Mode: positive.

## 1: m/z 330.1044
117.0370	999	C5H9OS+
216.1233	345	C10H18NO4+
198.1128	212	C10H16NO3+
86.0603	73
312.1804	71
89.0421	61	C4H9S+
212.1645	44
69.0701	44	C5H9+
116.1072	38
85.0287	34
69.0337	33
75.0265	21
Call: Best ion formula, uncertain: C11H24NO6S2+. Retention time: 2.1 min. Collision energy 30.

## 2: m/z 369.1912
97.0285	999	C5H5O2+
207.0654	777	C11H11O4+
175.0392	233	C10H7O3+
133.0649	210	C9H9O+
207.1378	150	C13H19O2+
127.0391	147	C6H7O3+
85.0285	144	C4H5O2+
191.1432	139	C13H19O+
189.1276	100	C13H17O+
69.0337	80	C4H5O+
81.0336	63	C5H5O+
109.0285	60	C6H5O2+
147.0441	49	C9H7O2+
163.1119	44	C11H15O+
145.0498	36
99.0442	35
207.0968	29
119.0493	24
71.0492	21
Call: Best ion formula, uncertain: C19H29O7+. The spectrum may be mixed. Retention time: 2.1 min. Collision energy 30.

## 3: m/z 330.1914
216.1232	999	C10H18NO4+
117.0370	766
198.1126	756	C10H16NO3+
86.0601	224	C4H8NO+
69.0701	148	C5H9+
312.1811	134	C16H26NO5+
116.1072	105	C6H14NO+
330.1933	80	C16H28NO6+ (precursor)
89.0417	64
212.1653	54	C12H22NO2+
170.1172	49	C9H16NO2+
99.0917	32
115.0753	30
62.0603	29
85.0287	29
101.0234	29
98.0963	28
137.0595	28
69.0338	25
Call: Likely formula C16H27NO6 ([M+H]+, ion C16H28NO6+). Retention time: 2.2 min. Collision energy 30.

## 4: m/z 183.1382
97.0649	999	C6H9O+
83.0856	605	C6H11+
123.0442	552
183.1381	503	C11H19O2+ (precursor)
101.0598	407	C5H9O2+
123.1169	313	C9H15+
69.0700	259	C5H9+
95.0493	254	C6H7O+
155.0703	241
137.1326	226	C10H17+
165.1275	209	C11H17O+
81.0700	190	C6H9+
71.0129	185	C3H3O2+
111.1169	151	C8H15+
95.0856	150	C7H11+
121.1012	144	C9H13+
57.0702	119	C4H9+
107.0858	109	C8H11+
140.0471	109
55.0546	105	C4H7+
109.0650	89	C7H9O+
59.0494	84	C3H7O+
147.1170	77	C11H15+
123.0801	71	C8H11O+
99.0440	64	C5H7O2+
141.1275	56	C9H17O+
125.0960	54	C8H13O+
79.0545	49	C6H7+
Call: Likely formula C11H18O2 ([M+H]+, ion C11H19O2+). Retention time: 2.2 min. Collision energy 30.

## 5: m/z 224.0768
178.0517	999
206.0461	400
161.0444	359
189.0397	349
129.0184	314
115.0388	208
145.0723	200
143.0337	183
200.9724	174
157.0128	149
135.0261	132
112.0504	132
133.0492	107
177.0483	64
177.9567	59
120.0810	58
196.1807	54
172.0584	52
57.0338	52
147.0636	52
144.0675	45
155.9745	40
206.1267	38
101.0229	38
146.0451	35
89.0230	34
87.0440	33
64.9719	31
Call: Likely formula C7H10O7 ([M+NH4]+, ion C7H14NO7+). Retention time: 2.2 min. Collision energy 30.

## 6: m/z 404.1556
207.0655	999	C11H11O4+
207.1382	488	C13H19O2+
165.1276	298	C11H17O+
175.0394	184	C10H7O3+
97.0285	182	C5H5O2+
149.0964	179	C10H13O+
107.0856	177	C8H11+
123.0806	173	C8H11O+
183.1383	160	C11H19O2+
189.1277	132	C13H17O+
369.1172	131
85.0286	126	C4H5O2+
147.1167	115	C11H15+
121.1013	110	C9H13+
167.1067	109	C10H15O2+
81.0700	87	C6H9+
151.0756	83	C9H11O2+
225.1485	75	C13H21O3+
127.0388	62	C6H7O3+
95.0492	56	C6H7O+
145.0496	54	C6H9O4+
111.1170	50	C8H15+
109.0651	49	C7H9O+
125.0961	47	C8H13O+
171.1175	43	C13H15+
97.0650	42	C6H9O+
105.0701	42	C8H9+
123.1167	31
Call: Tentatively Sinapoylhexoside, COc1cc(C=CC(=O)OC2OC(CO)C(O)C(O)C2O)cc(OC)c1O or a related isomer (C17H22O10, [M+NH4]+). The spectrum may be mixed. Retention time: 2.2 min. Collision energy 30.

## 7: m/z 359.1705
197.1174	999	C11H17O3+
179.1068	268	C11H15O2+
85.0285	167	C4H5O2+
135.1169	136	C10H15+
161.0962	52	C11H13O+
127.0390	49	C6H7O3+
107.0855	48	C8H11+
133.1012	37
145.0497	35
97.0285	32
341.3057	27
57.0701	23
109.0286	21
69.0336	21
Call: Tentatively CC1(C)CC(OC2OC(CO)C(O)C(O)C2O)CC2(C)OC(=O)C=C12 or a related isomer (C17H26O8, [M+H]+). Class: Organooxygen compounds. Retention time: 2.3 min. Collision energy 30.
Candidates for C17H26O8 [M+H]+, with the chance of each: CC1(C)CC(OC2OC(CO)C(O)C(O)C2O)CC2(C)OC(=O)C=C12, p=0.62; something else, p=0.38

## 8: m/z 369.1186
207.0654	999	C11H11O4+
175.0391	258	C10H7O3+
97.0285	197	C5H5O2+
156.0639	54
147.0441	45	C9H7O2+
155.0604	41
190.0515	35
127.0391	34
119.0494	28
85.0284	23
189.0484	23
369.1190	21	C17H21O9+ (precursor)
Call: Tentatively Sinapoylhexoside, COc1cc(C=CC(=O)OC2OC(CO)C(O)C(O)C2O)cc(OC)c1O or a related isomer (C17H22O10, [M+H-H2O]+). Class: Cinnamic acids and derivatives. Retention time: 2.3 min. Collision energy 30.
Candidates for C17H22O10 [M+H-H2O]+, with the chance of each: Sinapoylhexoside, COc1cc(C=CC(=O)OC2OC(CO)C(O)C(O)C2O)cc(OC)c1O, p=0.22; COc1cc(C=CC(=O)OC2C(O)C(O)OC(CO)C2O)cc(OC)c1O, p=0.07; COc1cc(C=CC(=O)OCC(O)C(O)C(O)C(O)C=O)cc(OC)c1O, p=0.04; something else, p=0.67

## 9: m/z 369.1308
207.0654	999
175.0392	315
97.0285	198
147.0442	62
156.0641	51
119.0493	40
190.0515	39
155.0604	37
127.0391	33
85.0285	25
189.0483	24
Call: Likely formula C16H18N2O5S ([M+NH4]+, ion C16H22N3O5S+). The selected precursor is its M+1 isotope peak. The spectrum may be mixed. Retention time: 2.3 min. Collision energy 30.

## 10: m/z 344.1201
131.0526	999	C6H11OS+
103.0577	204	C5H11S+
85.0285	44	C4H5O2+
87.0265	40
83.0493	24
Call: Likely formula C12H22O6S2 ([M+NH4]+, ion C12H26NO6S2+). Retention time: 2.3 min. Collision energy 30.
Candidates for C12H22O6S2 [M+NH4]+, with the chance of each: CSCCCCC(=O)SC1OC(CO)C(O)C(O)C1O (in silico), p=0.21; something else, p=0.79

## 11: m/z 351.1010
189.0482	999	C10H9N2S+
162.0373	280	C9H8NS+
156.0681	84
207.0654	73	C11H11O4+
155.0604	47	C10H7N2+
149.0295	46
85.0285	40
130.0652	36
175.0391	36
161.0791	25
160.0756	20
Call: Likely formula C16H18N2O5S ([M+H]+, ion C16H19N2O5S+). Retention time: 2.4 min. Collision energy 30.

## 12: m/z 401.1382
160.0759	999	C10H10NO+
206.0815	37
222.0583	25
350.1243	24
202.0865	21
Call: Likely formula C17H21NO7S ([M+NH4]+, ion C17H25N2O7S+). Retention time: 2.4 min. Collision energy 30.

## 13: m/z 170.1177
102.0632	999
97.1013	742	C7H13+
125.0962	731	C8H13O+
170.1180	639	C9H16NO2+ (precursor)
107.0856	630	C8H11+
83.0856	440	C6H11+
135.0805	376	C9H11O+
101.0599	364	C5H9O2+
142.1229	361	C8H16NO+
124.1122	316	C8H14N+
55.0546	205	C4H7+
152.0706	180
153.0913	180	C9H13O2+
79.0543	163	C6H7+
67.0544	162	C5H7+
93.0701	116	C7H9+
109.1011	100	C8H13+
152.1071	96	C9H14NO+
100.1121	94	C6H14N+
81.0700	87	C6H9+
86.0600	85	C4H8NO+
59.0495	72	C3H7O+
57.0702	71	C4H9+
69.0338	65	C4H5O+
124.0757	55	C7H10NO+
60.0527	54
100.0758	51	C5H10NO+
55.0182	37
Call: The ion is C9H16NO2+. Retention time: 2.4 min. Collision energy 30.

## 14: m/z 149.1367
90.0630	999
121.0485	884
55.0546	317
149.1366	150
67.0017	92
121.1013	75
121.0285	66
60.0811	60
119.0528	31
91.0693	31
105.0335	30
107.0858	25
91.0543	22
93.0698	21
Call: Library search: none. No formula scored well. Losses from the precursor: C3H9N to 90.0630. Retention time: 2.5 min. Collision energy 30.

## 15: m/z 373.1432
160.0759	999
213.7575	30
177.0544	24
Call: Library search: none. Tentative formulas, best first: C16H25N2O6S+, score 0.57; C19H22ClN4O2+, score 0.28. If right, neutral C16H24N2O6S, [M+H]+. Retention time: 2.6 min. Collision energy 30.

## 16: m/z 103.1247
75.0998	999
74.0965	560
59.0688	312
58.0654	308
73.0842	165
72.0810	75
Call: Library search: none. No formula scored well. Low-mass fragments fit 74.0965 C4H12N+, 72.0810 C4H10N+, 58.0654 C3H8N+. The spectrum may be mixed. Retention time: 2.6 min. Collision energy 30.

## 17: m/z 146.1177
86.0966	999	C5H12N+
128.0495	145
121.9661	91
122.9697	70
Call: The ion is C7H16NO2+. This scan alone may not settle the call. Retention time: 2.6 min. Collision energy 30.

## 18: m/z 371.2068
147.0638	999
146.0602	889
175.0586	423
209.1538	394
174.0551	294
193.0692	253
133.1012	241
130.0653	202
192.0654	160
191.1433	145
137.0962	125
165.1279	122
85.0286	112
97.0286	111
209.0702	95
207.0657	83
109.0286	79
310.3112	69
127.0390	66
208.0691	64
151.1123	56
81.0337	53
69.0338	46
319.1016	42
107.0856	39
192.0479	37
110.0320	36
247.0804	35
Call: Best ion formula, uncertain: C19H31O7+. Retention time: 2.6 min. Collision energy 30.

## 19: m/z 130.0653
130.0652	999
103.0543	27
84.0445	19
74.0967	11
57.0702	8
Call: Best ion formula, uncertain: C9H8N+. Retention time: 2.7 min. Collision energy 30.

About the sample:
Organism or sample type: Arabidopsis thaliana
Instrument: Thermo Q Exactive HF hybrid Orbitrap
Material: plant tissue
Method: HILIC amide, positive mode
Title: Arabidopsis Nit1 knockout metabolomics
